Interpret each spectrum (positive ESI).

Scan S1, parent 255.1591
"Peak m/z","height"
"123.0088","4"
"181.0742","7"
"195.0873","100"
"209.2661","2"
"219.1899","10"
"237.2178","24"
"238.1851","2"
The ion is C14H23O4+. A better scan would help confirm this. Some main peaks are unassigned, so the spectrum may be mixed. Observed at 207 s.

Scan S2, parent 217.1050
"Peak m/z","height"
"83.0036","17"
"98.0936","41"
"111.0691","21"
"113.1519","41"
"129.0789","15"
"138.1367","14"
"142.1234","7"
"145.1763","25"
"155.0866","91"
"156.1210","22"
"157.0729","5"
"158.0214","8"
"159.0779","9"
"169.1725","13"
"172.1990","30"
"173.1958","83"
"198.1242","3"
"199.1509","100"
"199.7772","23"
Best ion formula, uncertain: C9H14N4NaO+. A better scan would help confirm this. Some main peaks are unassigned, so the spectrum may be mixed. Observed at 209 s.

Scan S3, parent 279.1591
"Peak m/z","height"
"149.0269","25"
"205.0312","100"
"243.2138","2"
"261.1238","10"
Best ion formula, uncertain: C16H23O4+. A better scan would help confirm this. Some main peaks are unassigned, so the spectrum may be mixed. Observed at 215 s.

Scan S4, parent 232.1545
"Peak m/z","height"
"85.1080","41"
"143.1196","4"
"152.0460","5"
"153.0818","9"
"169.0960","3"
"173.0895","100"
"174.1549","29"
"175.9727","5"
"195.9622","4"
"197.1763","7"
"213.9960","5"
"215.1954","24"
Best ion formula, uncertain: C11H22NO4+. A better scan would help confirm this. Some main peaks are unassigned, so the spectrum may be mixed. Observed at 216 s.

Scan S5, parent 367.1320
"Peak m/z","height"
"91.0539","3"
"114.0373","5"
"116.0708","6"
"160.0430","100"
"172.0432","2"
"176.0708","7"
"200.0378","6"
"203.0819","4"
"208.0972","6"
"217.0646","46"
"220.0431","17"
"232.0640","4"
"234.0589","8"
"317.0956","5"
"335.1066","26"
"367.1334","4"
Likely COC(=O)C(NC(=O)Cc1ccccc1)C1NC(C(=O)O)C(C)(C)S1 (C17H22N2O5S, [M+H]+). Observed at 217 s.
Ranked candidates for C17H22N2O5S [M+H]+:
  COC(=O)C(NC(=O)Cc1ccccc1)C1NC(C(=O)O)C(C)(C)S1, p=0.72
  not listed, p=0.28
Assigned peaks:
  114.0373 C5H8NS+
  116.0708 C5H10NO2+
  160.0430 C6H10NO2S+
  176.0708 C10H10NO2+
  200.0378 C8H10NO3S+
  203.0819 C11H11N2O2+
  208.0972 C11H14NO3+
  220.0431 C11H10NO2S+
  232.0640 C9H14NO4S+
  234.0589 C12H12NO2S+
  317.0956 C16H17N2O3S+ (CH6O2 lost)
  335.1066 C16H19N2O4S+ (CH4O lost)
  367.1334 precursor

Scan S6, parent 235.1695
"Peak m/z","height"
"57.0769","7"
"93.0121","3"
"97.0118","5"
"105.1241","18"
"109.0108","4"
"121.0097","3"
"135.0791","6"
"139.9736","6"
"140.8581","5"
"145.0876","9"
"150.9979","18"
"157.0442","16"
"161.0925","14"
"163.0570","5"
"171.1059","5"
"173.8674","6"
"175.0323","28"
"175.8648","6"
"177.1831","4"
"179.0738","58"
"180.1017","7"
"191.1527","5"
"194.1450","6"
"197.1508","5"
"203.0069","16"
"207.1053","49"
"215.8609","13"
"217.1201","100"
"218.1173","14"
Best ion formula, uncertain: C15H23O2+. A better scan would help confirm this. Some main peaks are unassigned, so the spectrum may be mixed. Observed at 221 s.

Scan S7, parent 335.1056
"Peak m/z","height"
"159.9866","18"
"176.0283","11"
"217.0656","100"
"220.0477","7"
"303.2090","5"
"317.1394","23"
The ion is C16H19N2O4S+. A better scan would help confirm this. Observed at 227 s.

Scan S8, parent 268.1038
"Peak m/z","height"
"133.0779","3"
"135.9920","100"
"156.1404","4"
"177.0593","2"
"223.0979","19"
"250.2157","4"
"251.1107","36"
Best ion formula, uncertain: C10H14N5O4+. A better scan would help confirm this. Some main peaks are unassigned, so the spectrum may be mixed. Observed at 229 s.

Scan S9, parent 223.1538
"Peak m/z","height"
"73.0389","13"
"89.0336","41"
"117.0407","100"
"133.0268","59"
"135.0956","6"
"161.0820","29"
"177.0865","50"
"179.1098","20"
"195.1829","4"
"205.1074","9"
The ion is C10H23O5+. A better scan would help confirm this. Some main peaks are unassigned, so the spectrum may be mixed. Observed at 230 s.

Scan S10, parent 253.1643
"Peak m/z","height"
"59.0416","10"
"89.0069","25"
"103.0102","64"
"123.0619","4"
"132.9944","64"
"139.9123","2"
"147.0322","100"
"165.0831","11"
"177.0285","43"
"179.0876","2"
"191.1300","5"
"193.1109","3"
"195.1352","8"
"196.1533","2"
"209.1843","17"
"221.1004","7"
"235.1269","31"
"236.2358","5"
The ion is C11H25O6+. A better scan would help confirm this. Some main peaks are unassigned, so the spectrum may be mixed. Observed at 232 s.

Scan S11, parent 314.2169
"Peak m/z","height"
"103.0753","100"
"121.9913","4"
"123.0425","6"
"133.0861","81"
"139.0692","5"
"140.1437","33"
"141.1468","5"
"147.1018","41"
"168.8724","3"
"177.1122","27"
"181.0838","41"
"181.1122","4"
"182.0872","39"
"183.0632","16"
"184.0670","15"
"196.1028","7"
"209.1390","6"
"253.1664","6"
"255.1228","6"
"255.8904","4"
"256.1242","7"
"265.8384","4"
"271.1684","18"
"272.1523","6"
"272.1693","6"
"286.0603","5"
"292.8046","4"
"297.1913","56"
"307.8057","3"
Best ion formula, uncertain: C13H32NO7+. A better scan would help confirm this. Observed at 232 s.
Assigned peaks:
  103.0753 C5H11O2+
  133.0861 C6H13O3+
  147.1018 C7H15O3+
  209.1390 C9H21O5+
  297.1913 C13H29O7+ (NH3 lost)

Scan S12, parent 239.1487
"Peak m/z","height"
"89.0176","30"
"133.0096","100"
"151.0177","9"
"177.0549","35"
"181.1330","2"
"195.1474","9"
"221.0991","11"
The ion is C10H23O6+. A better scan would help confirm this. Some main peaks are unassigned, so the spectrum may be mixed. Observed at 235 s.

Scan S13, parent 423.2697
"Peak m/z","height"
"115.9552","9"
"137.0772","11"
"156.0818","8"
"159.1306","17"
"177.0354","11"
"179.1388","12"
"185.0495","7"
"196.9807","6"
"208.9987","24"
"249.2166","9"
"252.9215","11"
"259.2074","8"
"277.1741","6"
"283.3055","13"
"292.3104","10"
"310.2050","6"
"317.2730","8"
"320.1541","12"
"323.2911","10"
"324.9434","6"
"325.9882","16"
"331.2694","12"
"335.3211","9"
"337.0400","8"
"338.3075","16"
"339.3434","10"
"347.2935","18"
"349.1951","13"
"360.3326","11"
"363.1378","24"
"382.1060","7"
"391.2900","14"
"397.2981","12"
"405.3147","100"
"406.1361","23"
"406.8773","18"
Small ions: 156.0818 C11H10N+. Formula: undetermined. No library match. Observed at 240 s.

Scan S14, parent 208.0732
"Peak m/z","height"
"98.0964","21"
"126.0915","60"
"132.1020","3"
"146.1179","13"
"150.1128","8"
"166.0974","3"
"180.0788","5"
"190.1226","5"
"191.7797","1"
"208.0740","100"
Small ions: 98.0964 C6H12N+. Ranked ion formulas (unconfirmed): C7H15NO4P+, score 0.17. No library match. Observed at 240 s.

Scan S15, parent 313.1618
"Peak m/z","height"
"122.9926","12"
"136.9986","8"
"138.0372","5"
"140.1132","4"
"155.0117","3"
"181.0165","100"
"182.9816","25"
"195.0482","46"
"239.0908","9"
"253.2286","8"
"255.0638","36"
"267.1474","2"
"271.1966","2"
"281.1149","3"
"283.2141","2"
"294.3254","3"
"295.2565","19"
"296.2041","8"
Best ion formula, uncertain: C14H26NaO6+. A better scan would help confirm this. Some main peaks are unassigned, so the spectrum may be mixed. Observed at 245 s.

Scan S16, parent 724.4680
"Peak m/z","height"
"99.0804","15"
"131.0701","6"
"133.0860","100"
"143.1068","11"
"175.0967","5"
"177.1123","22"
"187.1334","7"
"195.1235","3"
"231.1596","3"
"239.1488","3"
Best ion formula, uncertain: C32H70NO16+. Observed at 245 s.
Ranked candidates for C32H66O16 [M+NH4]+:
  OCCOCCOCCOCCOCCOCCOCCOCCCCOCCOCCOCCOCCOCCOCCOCCO (in silico), p=0.16
  not listed, p=0.84
Assigned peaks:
  99.0804 C6H11O+
  131.0701 C6H11O3+
  133.0860 C6H13O3+
  143.1068 C8H15O2+
  175.0967 C8H15O4+
  177.1123 C8H17O4+
  187.1334 C10H19O3+

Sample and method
Organism or sample type: Homo sapiens
Instrument: LTQ Orbitrap Velos
Preparation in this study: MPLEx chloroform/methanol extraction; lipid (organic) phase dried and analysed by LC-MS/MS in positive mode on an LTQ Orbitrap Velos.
Method: lipidomics, positive mode
Material: Calu-3 2B4 cells
Time: 0 hours
Treatment: mock infection
Project: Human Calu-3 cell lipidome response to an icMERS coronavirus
